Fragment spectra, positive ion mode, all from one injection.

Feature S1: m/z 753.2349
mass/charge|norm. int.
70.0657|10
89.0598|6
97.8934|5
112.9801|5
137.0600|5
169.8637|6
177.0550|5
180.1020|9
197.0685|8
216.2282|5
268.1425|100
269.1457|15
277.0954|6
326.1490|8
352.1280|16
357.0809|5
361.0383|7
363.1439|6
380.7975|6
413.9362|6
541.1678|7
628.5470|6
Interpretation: Ion C33H42N6NaO9S2+, likely [M+Na]+ of C33H42N6O9S2; structure open. Class: Carboxylic acids and derivatives. This ion alone may not settle the call. Observed at 3.3 min.

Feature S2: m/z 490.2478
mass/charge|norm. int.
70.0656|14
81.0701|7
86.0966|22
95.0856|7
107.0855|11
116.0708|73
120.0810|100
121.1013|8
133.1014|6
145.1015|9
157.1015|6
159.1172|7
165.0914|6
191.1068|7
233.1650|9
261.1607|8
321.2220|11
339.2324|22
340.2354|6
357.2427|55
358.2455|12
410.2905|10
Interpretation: Small ions: 120.0810 C8H10N+, 116.0708 C5H10NO2+, 107.0855 C8H11+, 86.0966 C5H12N+, 70.0656 C4H8N+. Often a marker: 120.0810 (phenylalanine immonium), 86.0966 (leucine or isoleucine immonium); isomers are possible. Observed at 3.3 min.

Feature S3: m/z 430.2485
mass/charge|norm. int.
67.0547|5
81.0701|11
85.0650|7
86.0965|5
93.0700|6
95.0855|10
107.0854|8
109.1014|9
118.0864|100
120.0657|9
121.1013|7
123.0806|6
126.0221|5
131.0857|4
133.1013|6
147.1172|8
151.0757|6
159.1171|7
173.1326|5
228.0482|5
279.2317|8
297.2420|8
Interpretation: Small ions: 120.0657 C4H10NO3+, 118.0864 C5H12NO2+, 109.1014 C8H13+, 95.0855 C7H11+, 81.0701 C6H9+. Observed at 3.3 min.

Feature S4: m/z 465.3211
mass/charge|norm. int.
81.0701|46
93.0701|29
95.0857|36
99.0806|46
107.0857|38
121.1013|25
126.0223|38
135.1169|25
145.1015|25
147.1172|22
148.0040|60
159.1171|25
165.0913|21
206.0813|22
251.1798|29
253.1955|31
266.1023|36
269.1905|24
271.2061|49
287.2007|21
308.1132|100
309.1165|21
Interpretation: Fragments: 271.2061 C19H27O+, 253.1955 C19H25+, 107.0857 C8H11+, 99.0806 C6H11O+, 95.0857 C7H11+, 81.0701 C6H9+. Tentative composition C27H45O6+. Class: Steroids and steroid derivatives. Observed at 3.3 min.

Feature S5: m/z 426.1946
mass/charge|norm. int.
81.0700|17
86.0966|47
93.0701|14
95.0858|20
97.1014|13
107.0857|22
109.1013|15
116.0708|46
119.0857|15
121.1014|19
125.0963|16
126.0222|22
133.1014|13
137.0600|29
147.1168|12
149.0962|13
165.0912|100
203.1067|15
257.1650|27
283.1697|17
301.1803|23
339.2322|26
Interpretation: Ion C21H32NO6S+, likely [M+H]+ of C21H31NO6S; structure open. This scan alone may not settle the call. Observed at 3.4 min.

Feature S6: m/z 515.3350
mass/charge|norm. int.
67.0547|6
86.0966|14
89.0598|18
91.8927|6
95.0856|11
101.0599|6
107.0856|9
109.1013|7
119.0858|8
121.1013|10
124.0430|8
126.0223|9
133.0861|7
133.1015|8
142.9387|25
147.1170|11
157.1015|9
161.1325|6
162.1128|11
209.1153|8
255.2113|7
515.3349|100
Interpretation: Small ions: 162.1128 C7H16NO3+, 147.1170 C11H15+, 95.0856 C7H11+, 89.0598 C4H9O2+, 86.0966 C5H12N+. Often a marker: 89.0598 (polyethylene glycol unit), 86.0966 (leucine or isoleucine immonium); isomers are possible. Observed at 3.7 min.

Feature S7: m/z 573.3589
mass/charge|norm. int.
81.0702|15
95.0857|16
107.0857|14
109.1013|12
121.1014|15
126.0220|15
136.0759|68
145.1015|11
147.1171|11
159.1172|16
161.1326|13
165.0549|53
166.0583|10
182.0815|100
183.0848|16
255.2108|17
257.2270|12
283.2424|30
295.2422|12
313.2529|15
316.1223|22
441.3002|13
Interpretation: Small ions: 159.1172 C12H15+, 136.0759 C8H10NO+, 121.1014 C9H13+, 95.0857 C7H11+, 81.0702 C6H9+. Often a marker: 136.0759 (tyrosine immonium); isomers are possible. Observed at 3.7 min.

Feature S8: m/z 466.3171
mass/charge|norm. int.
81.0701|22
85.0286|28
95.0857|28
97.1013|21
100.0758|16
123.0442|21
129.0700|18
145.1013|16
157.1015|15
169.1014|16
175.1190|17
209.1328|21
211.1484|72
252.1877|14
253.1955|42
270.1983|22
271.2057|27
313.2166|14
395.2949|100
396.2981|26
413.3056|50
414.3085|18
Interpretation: Tentative composition C26H44NO6+. Observed at 4.0 min.

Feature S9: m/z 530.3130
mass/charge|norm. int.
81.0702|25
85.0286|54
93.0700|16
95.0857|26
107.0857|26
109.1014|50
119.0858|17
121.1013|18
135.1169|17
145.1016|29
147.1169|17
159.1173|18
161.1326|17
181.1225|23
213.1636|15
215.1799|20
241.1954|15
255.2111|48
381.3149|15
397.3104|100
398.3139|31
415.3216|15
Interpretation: Small ions: 145.1016 C11H13+, 109.1014 C8H13+, 107.0857 C8H11+, 95.0857 C7H11+, 85.0286 C4H5O2+. Tentative formulas, best first: C30H44NO7+ (95% of fragment height). Observed at 4.1 min.

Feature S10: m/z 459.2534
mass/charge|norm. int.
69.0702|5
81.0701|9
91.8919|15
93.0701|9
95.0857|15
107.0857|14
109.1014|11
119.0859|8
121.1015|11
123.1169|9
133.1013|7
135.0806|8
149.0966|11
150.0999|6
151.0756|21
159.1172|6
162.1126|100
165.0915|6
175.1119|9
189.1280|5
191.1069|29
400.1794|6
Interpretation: Small ions: 162.1126 C7H16NO3+, 151.0756 C9H11O2+, 121.1015 C9H13+, 107.0857 C8H11+, 95.0857 C7H11+. Tentative formulas, best first: C22H39N2O6S+ (95% of fragment height). Observed at 4.1 min.

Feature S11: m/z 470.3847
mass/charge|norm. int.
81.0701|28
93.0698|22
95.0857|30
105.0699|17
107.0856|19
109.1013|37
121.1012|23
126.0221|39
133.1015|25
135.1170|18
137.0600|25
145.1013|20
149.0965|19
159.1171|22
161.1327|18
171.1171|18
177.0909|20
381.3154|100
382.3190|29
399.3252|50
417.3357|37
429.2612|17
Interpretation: Tentative composition C27H52NO5+. Observed at 4.2 min.

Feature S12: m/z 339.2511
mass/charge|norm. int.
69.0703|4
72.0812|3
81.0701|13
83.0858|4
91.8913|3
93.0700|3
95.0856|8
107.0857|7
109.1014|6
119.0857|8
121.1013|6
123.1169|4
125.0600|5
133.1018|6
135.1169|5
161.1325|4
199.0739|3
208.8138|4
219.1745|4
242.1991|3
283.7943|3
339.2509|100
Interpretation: Tentatively 9,10-Dihydroxystearic acid, CCCCCCCCC(O)C(O)CCCCCCCC(=O)O or a related isomer (C18H36O4, [M+Na]+). This ion alone may not settle the call. Observed at 4.3 min.

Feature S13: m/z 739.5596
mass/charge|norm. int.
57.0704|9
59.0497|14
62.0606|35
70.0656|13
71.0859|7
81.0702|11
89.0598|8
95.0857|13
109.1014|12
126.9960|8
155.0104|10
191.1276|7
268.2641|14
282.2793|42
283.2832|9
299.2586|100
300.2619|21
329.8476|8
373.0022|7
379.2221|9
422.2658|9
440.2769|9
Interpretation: Small ions: 109.1014 C8H13+, 95.0857 C7H11+, 70.0656 C4H8N+, 62.0606 C2H8NO+, 59.0497 C3H7O+. Observed at 4.8 min.

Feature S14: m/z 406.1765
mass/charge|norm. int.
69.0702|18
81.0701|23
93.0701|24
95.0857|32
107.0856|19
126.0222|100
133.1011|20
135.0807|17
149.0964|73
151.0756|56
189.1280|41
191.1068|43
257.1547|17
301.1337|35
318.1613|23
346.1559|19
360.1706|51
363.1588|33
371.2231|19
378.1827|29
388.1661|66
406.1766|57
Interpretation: Precursor loses H2O to 388.1661, CO to 378.1827, CH2O2 to 360.1706, C2H4O2 to 346.1559. Main product ions: 388.1661 C23H22N3O3+, 360.1706 C22H22N3O2+, 151.0756 C9H11O2+, 149.0964 C10H13O+. Ion C23H24N3O4+, likely [M+H]+ of C23H23N3O4; structure open. Observed at 4.8 min.

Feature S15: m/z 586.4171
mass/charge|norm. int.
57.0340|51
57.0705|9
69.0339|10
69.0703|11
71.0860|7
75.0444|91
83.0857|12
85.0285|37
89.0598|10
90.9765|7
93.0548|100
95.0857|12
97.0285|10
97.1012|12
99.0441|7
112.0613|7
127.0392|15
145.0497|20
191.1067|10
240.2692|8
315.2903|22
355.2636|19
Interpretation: Fragments: 315.2903 C19H39O3+, 145.0497 C6H9O4+, 93.0548 C3H9O3+, 85.0285 C4H5O2+, 75.0444 C3H7O2+, 57.0340 C3H5O+. Ion C28H60NO11+, likely [M+NH4]+ of C28H56O11; structure open. Observed at 5.0 min.

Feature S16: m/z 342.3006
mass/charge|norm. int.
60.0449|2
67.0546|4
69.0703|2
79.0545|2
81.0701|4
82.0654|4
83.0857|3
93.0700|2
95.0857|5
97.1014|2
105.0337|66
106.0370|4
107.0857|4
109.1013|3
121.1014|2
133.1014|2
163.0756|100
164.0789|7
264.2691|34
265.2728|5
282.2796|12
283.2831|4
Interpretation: Precursor loses C2H4O2 to 282.2796. Fragment formulas: 282.2796 C18H36NO+, 264.2691 C18H34N+, 105.0337 C7H5O+, 95.0857 C7H11+. Ion formula C20H40NO3+; adduct and structure open. Observed at 5.0 min.

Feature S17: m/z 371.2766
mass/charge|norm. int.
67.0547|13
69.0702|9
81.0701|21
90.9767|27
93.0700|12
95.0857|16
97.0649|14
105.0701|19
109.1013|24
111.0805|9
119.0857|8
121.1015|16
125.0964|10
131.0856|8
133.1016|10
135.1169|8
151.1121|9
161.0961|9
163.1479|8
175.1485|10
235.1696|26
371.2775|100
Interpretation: Tentative composition C19H40NaO5+. This ion alone may not settle the call. Observed at 5.1 min.

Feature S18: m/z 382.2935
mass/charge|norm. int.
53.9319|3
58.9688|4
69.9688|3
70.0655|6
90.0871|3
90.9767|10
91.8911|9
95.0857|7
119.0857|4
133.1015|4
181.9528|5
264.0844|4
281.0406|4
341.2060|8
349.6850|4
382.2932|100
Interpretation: Tentative composition C20H41NNaO4+. This ion alone may not settle the call. Observed at 5.2 min.

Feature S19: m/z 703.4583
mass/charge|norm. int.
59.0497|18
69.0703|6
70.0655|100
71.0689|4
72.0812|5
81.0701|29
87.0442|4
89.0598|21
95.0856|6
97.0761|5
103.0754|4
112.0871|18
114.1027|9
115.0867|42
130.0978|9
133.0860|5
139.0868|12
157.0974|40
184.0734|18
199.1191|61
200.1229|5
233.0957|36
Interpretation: Small ions: 157.0974 C7H13N2O2+, 115.0867 C5H11N2O+, 89.0598 C4H9O2+, 81.0701 C6H9+, 70.0655 C4H8N+. Often a marker: 89.0598 (polyethylene glycol unit), 70.0655 (proline immonium); isomers are possible. Observed at 5.3 min.

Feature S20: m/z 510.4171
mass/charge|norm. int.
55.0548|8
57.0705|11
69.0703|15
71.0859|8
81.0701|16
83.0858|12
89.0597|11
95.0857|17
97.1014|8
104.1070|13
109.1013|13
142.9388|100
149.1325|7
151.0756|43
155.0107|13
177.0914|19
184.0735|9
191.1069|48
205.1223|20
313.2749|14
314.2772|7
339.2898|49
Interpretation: Small ions: 151.0756 C9H11O2+, 109.1013 C8H13+, 95.0857 C7H11+, 81.0701 C6H9+, 69.0703 C5H9+. Observed at 5.6 min.

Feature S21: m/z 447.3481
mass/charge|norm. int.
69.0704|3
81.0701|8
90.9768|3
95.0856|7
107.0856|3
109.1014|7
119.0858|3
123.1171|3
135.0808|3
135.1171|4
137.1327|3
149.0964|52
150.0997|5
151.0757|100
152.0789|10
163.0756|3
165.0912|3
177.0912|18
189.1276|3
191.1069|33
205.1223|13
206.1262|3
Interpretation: Tentatively 13'-Carboxy-gamma-tocopherol, Cc1c(O)cc2c(c1C)OC(C)(CCCC(C)CCCC(C)CCCC(C)C(=O)O)CC2 or a related isomer (C28H46O4, [M+H]+). Class: Prenol lipids. Observed at 5.6 min.
Structure candidates for C28H46O4 [M+H]+, most likely first: 13'-Carboxy-gamma-tocopherol, Cc1c(O)cc2c(c1C)OC(C)(CCCC(C)CCCC(C)CCCC(C)C(=O)O)CC2: 56%; CC1=C(C)C(=O)C(CCC(C)CCCC(C)CCCC(C)CCCC(C)C(=O)O)=CC1=O: 7%; COc1cc(C)c2c(c1)CCC(C)(CCCC(C)CCCC(C)CCCC(C)C(=O)O)O2: 3%; other: 34%

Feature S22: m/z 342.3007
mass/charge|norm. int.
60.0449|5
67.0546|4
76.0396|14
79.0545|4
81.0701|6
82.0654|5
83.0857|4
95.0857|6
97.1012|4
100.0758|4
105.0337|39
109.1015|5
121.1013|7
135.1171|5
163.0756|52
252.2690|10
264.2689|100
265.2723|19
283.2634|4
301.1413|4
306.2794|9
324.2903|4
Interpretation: Probably Cer 20:1;O2, C20H39NO3, as [M+H]+. Observed at 5.6 min.

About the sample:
Organism or sample type: Mus musculus
Instrument: Q Exactive
Run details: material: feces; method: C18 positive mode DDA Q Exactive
Data set: Maternal Infant Mouse Antibiotics
